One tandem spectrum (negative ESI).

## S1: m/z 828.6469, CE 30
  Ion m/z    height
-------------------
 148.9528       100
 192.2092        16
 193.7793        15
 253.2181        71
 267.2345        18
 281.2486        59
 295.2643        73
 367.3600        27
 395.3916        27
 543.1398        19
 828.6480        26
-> Likely formula C47H92NO8P ([M-H]-, ion C47H91NO8P-). Class: Glycerophospholipids. A better scan would help confirm this. Confidence 0.92. Elutes at 19.1 min.
Peak formulas, by exact mass: 828.6480 = C47H91NO8P- precursor; 295.2643 = C19H35O2-; 281.2486 = C18H33O2-; 253.2181 = C16H29O2-; 148.9528 = C2NO5P-•

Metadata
Source: Caenorhabditis elegans
Mass spectrometer: Thermo Orbitrap ID-X Tribrid
Preparation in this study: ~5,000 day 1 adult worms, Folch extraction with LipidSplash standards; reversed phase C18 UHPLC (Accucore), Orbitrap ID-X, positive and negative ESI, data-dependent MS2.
This injection: time: day 1 adult; material: whole worms (day 1 adults); medium: NGM plates with OP50, 51 mM NaCl; method: negative mode lipidomics, C18; genotype: wild type
Project: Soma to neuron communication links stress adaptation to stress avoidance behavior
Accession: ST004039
